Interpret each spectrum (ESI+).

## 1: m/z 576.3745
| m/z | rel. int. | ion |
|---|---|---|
| 57.0701 | 174 | C4H9+ |
| 71.0856 | 175 | C5H11+ |
| 89.0596 | 342 | C4H9O2+ |
| 95.0855 | 158 | C7H11+ |
| 101.0599 | 172 | C5H9O2+ |
| 111.0439 | 221 | C6H7O2+ |
| 129.0546 | 183 | C6H9O3+ |
| 133.0861 | 183 | C6H13O3+ |
| 185.0807 | 539 | C9H13O4+ |
| 203.0911 | 223 | C9H15O5+ |
| 285.2423 | 341 | C17H33O3+ |
| 331.1384 | 159 | C15H23O8+ |
| 413.2891 | 999 | C23H41O6+ |
| 479.3939 | 285 |  |
Tentative composition C29H54NO10+. Observed at 464 s.

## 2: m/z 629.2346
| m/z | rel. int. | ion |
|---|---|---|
| 57.0701 | 26 | C4H9+ |
| 71.0855 | 32 | C5H11+ |
| 85.1012 | 23 | C6H13+ |
| 89.0597 | 71 |  |
| 105.0334 | 24 | C7H5O+ |
| 133.0858 | 49 |  |
| 189.0158 | 19 | C8H6NaO4+ |
| 261.1096 | 467 | C13H18NaO4+ |
| 262.1133 | 31 |  |
| 287.0890 | 20 | C14H16NaO5+ |
| 409.1253 | 210 | C21H22NaO7+ |
| 410.1291 | 19 |  |
| 507.1985 | 87 | C27H32NaO8+ |
| 629.2350 | 999 | precursor |
C34H38NaO10+; most likely C34H38O10 as [M+Na]+. No structure assigned. Estimated probability 0.82. Observed at 460 s.

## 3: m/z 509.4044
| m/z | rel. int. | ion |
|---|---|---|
| 57.0702 | 292 | C4H9+ |
| 71.0856 | 303 | C5H11+ |
| 73.0648 | 51 | C4H9O+ |
| 81.0699 | 74 | C6H9+ |
| 85.1011 | 192 | C6H13+ |
| 89.0596 | 999 |  |
| 97.1013 | 55 | C7H13+ |
| 109.1011 | 48 | C8H13+ |
| 130.0862 | 67 |  |
| 133.0859 | 510 |  |
| 173.0807 | 75 | C8H13O4+ |
| 177.1120 | 140 |  |
| 209.1172 | 61 | C12H17O3+ |
| 255.2317 | 428 | C16H31O2+ |
C27H57O8+; most likely C27H56O8 as [M+H]+. No structure assigned. A better scan would help confirm this. Estimated probability 0.90. Observed at 460 s.
Structure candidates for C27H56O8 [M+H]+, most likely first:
CCCCCCCCCCCCCOCCOCCOCCOCCOCCOCCOCCO, p=0.14
CCCCCCCCCCCC(C)OCCOCCOCCOCCOCCOCCOCCO (in silico), p=0.06
CC(C)CCCCCCCCCCOCCOCCOCCOCCOCCOCCOCCO, p=0.03
other, p=0.77

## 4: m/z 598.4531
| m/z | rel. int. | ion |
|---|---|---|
| 57.0702 | 55 | C4H9+ |
| 69.0699 | 18 |  |
| 71.0855 | 64 | C5H11+ |
| 81.0698 | 18 |  |
| 85.1012 | 43 | C6H13+ |
| 87.0439 | 19 |  |
| 89.0596 | 284 | C4H9O2+ |
| 95.0855 | 23 |  |
| 109.1010 | 19 |  |
| 130.0865 | 18 |  |
| 133.0858 | 151 | C6H13O3+ |
| 177.1120 | 46 | C8H17O4+ |
| 255.2316 | 999 | C16H31O2+ |
| 256.2350 | 90 |  |
[M+NH4]+ of C30H60O10; probably CCCCCCCCCCCCCC(=O)OCCOCCOCCOCCOCCOCCOCCOCCO or a near isomer. Class: Fatty Acyls. Estimated probability 0.74. Observed at 459 s.
Structure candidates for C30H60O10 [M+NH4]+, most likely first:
CCCCCCCCCCCCCC(=O)OCCOCCOCCOCCOCCOCCOCCOCCO, p=0.74
other, p=0.26

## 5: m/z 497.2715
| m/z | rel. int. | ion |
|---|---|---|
| 57.0702 | 66 | C4H9+ |
| 71.0855 | 66 | C5H11+ |
| 81.0700 | 22 | C6H9+ |
| 85.1012 | 46 | C6H13+ |
| 89.0596 | 149 | C4H9O2+ |
| 95.0854 | 21 | C7H11+ |
| 97.1011 | 28 | C7H13+ |
| 103.0388 | 28 | C4H7O3+ |
| 133.0859 | 90 | C6H13O3+ |
| 177.1120 | 26 | C8H17O4+ |
| 283.1750 | 35 | C12H27O7+ |
| 441.2085 | 63 | C20H34NaO9+ loss of C4H8 |
| 479.3948 | 27 |  |
| 497.2719 | 999 | precursor |
C24H42NaO9+; most likely C24H42O9 as [M+Na]+. No structure assigned. A better scan would help confirm this. Estimated probability 0.86. Observed at 461 s.

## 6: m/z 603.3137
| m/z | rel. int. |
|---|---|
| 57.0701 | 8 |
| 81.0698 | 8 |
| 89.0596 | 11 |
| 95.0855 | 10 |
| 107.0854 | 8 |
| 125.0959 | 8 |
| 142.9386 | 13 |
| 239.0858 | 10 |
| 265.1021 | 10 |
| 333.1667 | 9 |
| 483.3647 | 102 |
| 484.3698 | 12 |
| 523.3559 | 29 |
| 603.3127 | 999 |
Precursor loses SO3 to 523.3559. Low-mass fragments fit 125.0959 C8H13O+, 107.0854 C8H11+, 95.0855 C7H11+, 89.0596 C4H9O2+, 81.0698 C6H9+, 57.0701 C4H9+. Observed at 464 s.

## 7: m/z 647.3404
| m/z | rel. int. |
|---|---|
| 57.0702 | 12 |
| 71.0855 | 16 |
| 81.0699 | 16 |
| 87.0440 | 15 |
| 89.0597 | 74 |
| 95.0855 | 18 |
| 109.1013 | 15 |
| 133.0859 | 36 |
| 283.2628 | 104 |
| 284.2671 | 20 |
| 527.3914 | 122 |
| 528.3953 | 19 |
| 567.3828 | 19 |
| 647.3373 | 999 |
Precursor loses SO3 to 567.3828. Low-mass fragments fit 133.0859 C6H13O3+, 109.1013 C8H13+, 95.0855 C7H11+, 89.0597 C4H9O2+, 87.0440 C4H7O2+, 81.0699 C6H9+, 71.0855 C5H11+, 57.0702 C4H9+. Observed at 464 s.

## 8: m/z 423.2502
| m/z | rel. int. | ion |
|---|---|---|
| 57.0702 | 61 | C4H9+ |
| 69.0699 | 39 |  |
| 71.0856 | 41 | C5H11+ |
| 89.0597 | 108 | C4H9O2+ |
| 95.0854 | 51 | C7H11+ |
| 133.0858 | 50 | C6H13O3+ |
| 152.9947 | 139 | C3H6O5P+ |
| 162.9789 | 197 | C4H4O5P+ |
| 180.9895 | 999 | C4H6O6P+ |
| 199.0003 | 59 | C4H8O7P+ |
| 222.0161 | 134 |  |
| 237.0520 | 159 | C8H14O6P+ |
| 293.1148 | 55 | C12H22O6P+ |
| 311.1249 | 52 | C12H24O7P+ |
Tentative composition C20H40O7P+. Estimated probability 0.60. Observed at 458 s.
Structure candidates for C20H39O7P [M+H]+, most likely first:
(1,4-dioctoxy-1,4-dioxobutan-2-yl)phosphonic acid, CCCCCCCCOC(=O)CC(C(=O)OCCCCCCCC)P(=O)(O)O, p=0.13
dibutyl 2-dibutoxyphosphorylbutanedioate, CCCCOC(=O)CC(C(=O)OCCCC)P(=O)(OCCCC)OCCCC, p=0.09
other, p=0.78

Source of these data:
Source given for the study: built environment
Acquired on: Q Exactive
Study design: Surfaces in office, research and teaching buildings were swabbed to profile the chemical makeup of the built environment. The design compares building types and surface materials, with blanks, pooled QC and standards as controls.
This injection: extract: 50% ethanol; surface location: couch; setting: office building; material: cloth surface swab; method: C18 positive ESI Q Exactive Plus
Data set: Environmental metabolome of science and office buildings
Keywords: built environment
Repository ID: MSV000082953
